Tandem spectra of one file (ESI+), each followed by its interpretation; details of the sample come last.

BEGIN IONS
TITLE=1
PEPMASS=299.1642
109.0290 100 C6H5O2+
135.0808 64 C9H11O+
253.1223 60 C17H17O2+ loss of C2H6O
73.0658 48 C4H9O+
131.0345 41
113.0602 41 C6H9O2+
105.0706 36 C8H9+
111.0444 31 C6H7O2+
101.0604 30 C5H9O2+
121.1017 30 C9H13+
57.0711 29 C4H9+
81.0708 28 C6H9+
143.0708 26
85.0292 26 C4H5O2+
299.1641 26 C19H23O3+ (precursor)
95.0864 25 C7H11+
91.0550 25 C7H7+
89.0605 23
END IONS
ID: Tentative composition C19H23O3+. Retention 10.5 min.

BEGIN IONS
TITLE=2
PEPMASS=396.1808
105.0706 100 C8H9+
121.0653 53 C8H9O+
143.0708 51
366.1705 50 C22H24NO4+ loss of CH2O
115.0759 44 C6H11O2+
377.2627 43
338.1750 42 C21H24NO3+ loss of C2H2O2
320.1648 38 C21H22NO2+ loss of C2H4O3
336.1599 32 C21H22NO3+ loss of C2H4O2
73.0658 31 C4H9O+
100.1129 30 C6H14N+
348.1595 30 C22H22NO3+ loss of CH4O2
318.1496 30 C21H20NO2+ loss of C2H6O3
213.1278 28 C15H17O+
101.0604 23 C5H9O2+
239.1070 21 C16H15O2+
313.1432 21 C19H21O4+ loss of C4H5NO
241.1229 20 C16H17O2+
END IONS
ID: Tentative composition C23H26NO5+. This scan alone may not settle the call. Retention 10.5 min.

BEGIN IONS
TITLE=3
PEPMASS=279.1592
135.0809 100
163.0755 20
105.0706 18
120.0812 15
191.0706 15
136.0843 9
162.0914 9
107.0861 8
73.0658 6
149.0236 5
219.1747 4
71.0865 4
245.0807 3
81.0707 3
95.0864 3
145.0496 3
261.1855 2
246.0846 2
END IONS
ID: Candidate ion formulas, none certain: C16H23O4+, score 0.74. Top candidate: [M+H]+ of C16H22O4. If C16H23O4+: main product ions: 191.0706 C11H11O3+, 163.0755 C10H11O2+, 149.0236 C8H5O3+, 135.0809 C9H11O+, 107.0861 C8H11+, 105.0706 C8H9+, 73.0658 C4H9O+, 71.0865 C5H11+. Retention 10.5 min.

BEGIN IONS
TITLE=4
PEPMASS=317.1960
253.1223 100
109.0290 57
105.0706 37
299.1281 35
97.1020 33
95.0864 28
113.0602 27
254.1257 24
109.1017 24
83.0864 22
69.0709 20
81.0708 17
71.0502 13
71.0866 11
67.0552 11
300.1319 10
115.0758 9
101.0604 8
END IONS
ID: Small ions: 109.1017 C8H13+, 105.0706 C8H9+, 101.0604 C5H9O2+, 97.1020 C7H13+, 95.0864 C7H11+, 83.0864 C6H11+, 81.0708 C6H9+, 71.0866 C5H11+, 71.0502 C4H7O+, 69.0709 C5H9+, 67.0552 C5H7+. Retention 10.5 min.

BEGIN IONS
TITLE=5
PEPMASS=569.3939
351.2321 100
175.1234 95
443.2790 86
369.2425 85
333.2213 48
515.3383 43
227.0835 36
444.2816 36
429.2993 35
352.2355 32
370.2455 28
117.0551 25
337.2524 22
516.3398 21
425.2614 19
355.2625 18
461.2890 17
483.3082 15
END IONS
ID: Small ions: 117.0551 C5H9O3+. Candidate ion formulas, none certain: C34H53N2O5+, score 0.27. Retention 10.5 min.

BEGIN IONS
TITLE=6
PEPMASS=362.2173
143.0707 100
105.0707 80 C8H9+
115.0758 72 C6H11O2+
73.0658 42 C4H9O+
101.0605 41 C5H9O2+
97.1020 29 C7H13+
129.0916 22 C7H13O2+
185.1178 19 C10H17O3+
69.0709 18 C5H9+
139.0759 17 C8H11O2+
118.0327 17
181.1591 15 C12H21O+
83.0864 14 C6H11+
93.0707 14 C7H9+
71.0502 13 C4H7O+
129.0551 13 C6H9O3+
281.1174 12
117.0548 12 C5H9O3+
END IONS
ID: C17H32NO7+; most likely C17H28O7 as [M+NH4]+. No structure assigned. Retention 10.5 min.

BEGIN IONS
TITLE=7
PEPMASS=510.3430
135.0809 100 C9H11O+
243.0993 63
457.2941 59 C28H41O5+ loss of 2 H2O + NH3
353.2475 25
254.1023 25 C12H16NO5+
361.1646 24
177.0914 21 C11H13O2+
458.2975 21
335.2381 20
175.1234 16
101.0604 11 C5H9O2+
115.0760 10 C6H11O2+
367.3198 10 C23H43O3+
73.0658 9 C4H9O+
433.2222 9
143.0710 8
439.2838 8 C28H39O4+ loss of H9NO3
368.3232 7
END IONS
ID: Tentative composition C28H48NO7+. Retention 10.6 min.

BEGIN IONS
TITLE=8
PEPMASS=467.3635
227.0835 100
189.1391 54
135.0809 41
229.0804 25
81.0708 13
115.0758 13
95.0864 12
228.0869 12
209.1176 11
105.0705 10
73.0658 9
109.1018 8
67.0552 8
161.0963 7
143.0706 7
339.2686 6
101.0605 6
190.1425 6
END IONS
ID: Small ions: 109.1018 C8H13+, 105.0705 C8H9+, 101.0605 C5H9O2+, 95.0864 C7H11+, 81.0708 C6H9+, 73.0658 C4H9O+, 67.0552 C5H7+. Retention 10.6 min.

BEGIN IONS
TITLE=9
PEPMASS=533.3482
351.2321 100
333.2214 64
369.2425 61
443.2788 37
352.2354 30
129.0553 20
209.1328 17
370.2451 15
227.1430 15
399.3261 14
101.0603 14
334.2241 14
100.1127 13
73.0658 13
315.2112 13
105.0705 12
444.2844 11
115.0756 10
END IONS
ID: Small ions: 105.0705 C8H9+, 100.1127 C6H14N+, 73.0658 C4H9O+. Retention 10.6 min.

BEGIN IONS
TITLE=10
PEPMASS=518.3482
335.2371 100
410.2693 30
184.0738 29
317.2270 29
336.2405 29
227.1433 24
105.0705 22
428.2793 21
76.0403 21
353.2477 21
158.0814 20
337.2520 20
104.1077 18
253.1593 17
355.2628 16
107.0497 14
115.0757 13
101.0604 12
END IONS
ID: Small ions: 105.0705 C8H9+, 104.1077 C5H14NO+, 101.0604 C5H9O2+, 76.0403 C2H6NO2+. Commonly read as 104.1077 (choline), though other structures fit. Retention 10.6 min.

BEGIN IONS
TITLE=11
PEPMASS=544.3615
544.3609 100 C30H51NNaO6+ (precursor)
542.3455 14
472.3039 3 C26H43NNaO5+ loss of C4H8O
213.1273 3 C15H17O+
86.0607 2 C4H8NO+
100.1128 2 C6H14N+
101.0606 2 C5H9O2+
107.0500 2 C7H7O+
73.0658 1 C4H9O+
239.1068 1
115.0760 1 C6H11O2+
105.0707 1 C8H9+
211.1123 1 C15H15O+
227.0840 1
143.0708 1
471.2940 1
473.3078 1
364.1533 1
END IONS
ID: C30H51NNaO6+; most likely C30H51NO6 as [M+Na]+. No structure assigned. This ion alone may not settle the call. Retention 10.6 min.

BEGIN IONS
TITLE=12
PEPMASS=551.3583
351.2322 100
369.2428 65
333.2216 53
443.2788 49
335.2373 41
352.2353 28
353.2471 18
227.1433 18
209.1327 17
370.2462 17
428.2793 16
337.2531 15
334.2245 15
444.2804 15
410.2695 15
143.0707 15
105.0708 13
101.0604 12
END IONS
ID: Small ions: 105.0708 C8H9+, 101.0604 C5H9O2+. Retention 10.6 min.

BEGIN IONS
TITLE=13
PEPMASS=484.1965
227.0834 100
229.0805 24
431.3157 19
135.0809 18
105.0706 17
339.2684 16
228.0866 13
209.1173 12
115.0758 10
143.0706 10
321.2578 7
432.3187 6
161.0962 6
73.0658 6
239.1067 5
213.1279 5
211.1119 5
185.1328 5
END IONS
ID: C26H30NO8+; most likely C26H29NO8 as [M+H]+. No structure assigned. Retention 10.6 min.

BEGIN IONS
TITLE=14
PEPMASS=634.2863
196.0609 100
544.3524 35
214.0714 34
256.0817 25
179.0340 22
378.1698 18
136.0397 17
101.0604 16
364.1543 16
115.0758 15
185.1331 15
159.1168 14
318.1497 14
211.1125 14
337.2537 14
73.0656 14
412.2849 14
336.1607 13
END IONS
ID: Small ions: 159.1168 C12H15+, 101.0604 C5H9O2+, 73.0656 C4H9O+. Retention 10.6 min.

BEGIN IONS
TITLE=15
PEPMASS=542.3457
542.3454 100 C30H49NNaO6+ (precursor)
470.2880 6 C26H41NNaO5+ loss of C4H8O
472.3032 3 C26H43NNaO5+ loss of C4H6O
471.2915 2
105.0705 2 C8H9+
115.0759 2 C6H11O2+
101.0604 2 C5H9O2+
143.0710 1
211.1120 1 C15H15O+
239.1060 1 C14H16NaO2+
107.0496 1 C7H7O+
86.0608 1 C4H8NO+
487.3608 1
213.1281 1 C15H17O+
73.0657 1 C4H9O+
121.0653 1 C8H9O+
469.3506 1
336.1610 1
END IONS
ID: C30H49NNaO6+; most likely C30H49NO6 as [M+Na]+. No structure assigned. This ion alone may not settle the call. Retention 10.6 min.

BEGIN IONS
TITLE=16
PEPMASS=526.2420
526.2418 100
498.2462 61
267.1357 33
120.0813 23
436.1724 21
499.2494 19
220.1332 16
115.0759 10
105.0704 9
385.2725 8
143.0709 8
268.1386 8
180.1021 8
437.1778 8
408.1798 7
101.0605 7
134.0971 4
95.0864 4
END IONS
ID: Small ions: 134.0971 C9H12N+, 120.0813 C8H10N+, 105.0704 C8H9+, 101.0605 C5H9O2+, 95.0864 C7H11+. Commonly read as 120.0813 (phenylalanine immonium), though other structures fit. Retention 10.6 min.

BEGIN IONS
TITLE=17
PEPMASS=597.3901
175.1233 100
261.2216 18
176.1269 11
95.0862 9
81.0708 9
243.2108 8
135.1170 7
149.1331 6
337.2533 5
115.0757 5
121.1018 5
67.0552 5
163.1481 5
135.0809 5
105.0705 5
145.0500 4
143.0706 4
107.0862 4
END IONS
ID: Small ions: 163.1481 C12H19+, 149.1331 C11H17+, 135.1170 C10H15+, 121.1018 C9H13+, 95.0862 C7H11+, 81.0708 C6H9+, 67.0552 C5H7+. Candidate ion formulas, none certain: C35H53N2O6+, score 0.09. Retention 10.6 min.

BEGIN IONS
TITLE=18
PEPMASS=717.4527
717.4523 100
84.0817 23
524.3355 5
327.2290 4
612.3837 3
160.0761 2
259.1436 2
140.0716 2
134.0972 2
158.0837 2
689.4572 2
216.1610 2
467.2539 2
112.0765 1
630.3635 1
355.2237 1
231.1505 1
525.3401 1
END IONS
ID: Small ions: 140.0716 C7H10NO2+, 134.0972 C9H12N+, 112.0765 C6H10NO+, 84.0817 C5H10N+. Commonly read as 84.0817 (lysine or pipecolate immonium), though other structures fit. Retention 10.7 min.

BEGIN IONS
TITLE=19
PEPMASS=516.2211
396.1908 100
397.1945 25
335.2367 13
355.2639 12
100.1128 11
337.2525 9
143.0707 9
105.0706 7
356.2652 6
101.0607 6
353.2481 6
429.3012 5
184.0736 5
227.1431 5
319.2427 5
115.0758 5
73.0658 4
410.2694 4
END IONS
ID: Small ions: 105.0706 C8H9+, 101.0607 C5H9O2+, 100.1128 C6H14N+. Retention 10.7 min.

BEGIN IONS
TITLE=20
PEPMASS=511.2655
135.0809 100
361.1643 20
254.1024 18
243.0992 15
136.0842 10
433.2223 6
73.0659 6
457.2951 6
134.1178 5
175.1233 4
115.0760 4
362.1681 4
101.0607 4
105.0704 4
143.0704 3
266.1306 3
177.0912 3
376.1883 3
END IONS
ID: Small ions: 134.1178 C6H16NO2+, 73.0659 C4H9O+. Retention 10.7 min.

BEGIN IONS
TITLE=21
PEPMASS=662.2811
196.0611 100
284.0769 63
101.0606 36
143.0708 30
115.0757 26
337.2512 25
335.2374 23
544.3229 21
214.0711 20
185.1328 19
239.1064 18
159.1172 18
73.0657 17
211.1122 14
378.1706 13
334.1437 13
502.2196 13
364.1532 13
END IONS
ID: Small ions: 159.1172 C12H15+, 101.0606 C5H9O2+, 73.0657 C4H9O+. Retention 10.7 min.

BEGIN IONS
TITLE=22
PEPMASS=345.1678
115.0758 100 C6H11O2+
165.0912 95 C10H13O2+
345.1676 86 C18H26NaO5+ (precursor)
143.0707 67
121.1017 47 C9H13+
105.0706 33 C8H9+
131.0498 26 C9H7O+
73.0658 21 C4H9O+
299.1647 21 C17H24NaO3+ loss of CH2O2
89.0605 20
181.0868 20 C10H13O3+
259.1815 20
101.0606 18 C5H9O2+
135.0809 15 C9H11O+
95.0864 14 C7H11+
139.1120 14 C9H15O+
133.0865 14
149.0601 13 C9H9O2+
END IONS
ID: C18H26NaO5+; most likely C18H26O5 as [M+Na]+. No structure assigned. Retention 10.7 min.

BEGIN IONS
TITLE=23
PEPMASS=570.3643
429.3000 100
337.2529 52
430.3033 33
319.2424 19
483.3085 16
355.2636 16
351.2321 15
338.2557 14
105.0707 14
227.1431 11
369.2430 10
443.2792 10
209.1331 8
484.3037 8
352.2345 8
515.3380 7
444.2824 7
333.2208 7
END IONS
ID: Small ions: 105.0707 C8H9+. Retention 10.7 min.

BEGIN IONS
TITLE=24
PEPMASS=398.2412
398.2416 100 C21H33N3NaO3+ (precursor)
105.0706 13 C8H9+
143.0707 5
115.0758 4 C6H11O2+
73.0658 4 C4H9O+
121.0652 3 C8H9O+
181.0860 2 C10H13O3+
101.0605 2 C5H9O2+
379.2681 2
221.1171 2
106.0739 2
338.1761 1 C19H25NNaO3+ loss of C2H8N2
141.0911 1 C8H13O2+
139.0760 1 C8H11O2+
320.1653 1
213.1287 1 C15H17O+
135.0811 1 C9H11O+
366.1686 1
END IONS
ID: C21H33N3NaO3+; most likely C21H33N3O3 as [M+Na]+. No structure assigned. This ion alone may not settle the call. Retention 10.7 min.

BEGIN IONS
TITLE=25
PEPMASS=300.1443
153.0912 100 C9H13O2+
163.0755 35 C10H11O2+
105.0706 15 C8H9+
191.1070 13 C12H15O2+
154.0946 11
121.1017 9 C9H13+
109.0289 9 C6H5O2+
91.0552 8 C7H7+
93.0706 7 C7H9+
121.0653 7 C8H9O+
85.0293 6 C4H5O2+
268.1515 6
253.1216 6
73.0658 5 C4H9O+
261.1228 4
284.2950 4
60.0456 4
195.1020 4 C11H15O3+
END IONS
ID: Tentative composition C14H22NO6+. Retention 10.7 min.

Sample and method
Source: Fusarium fujikuroi
Mass spectrometer: Q Exactive
Medium: high-nitrogen ICI medium (60 mM NH4NO3)
Material: culture extract
Treatment: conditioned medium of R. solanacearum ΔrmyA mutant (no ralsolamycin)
Data set: Fusarium
Keywords: Co-Culture 10% ICI 100% ICI
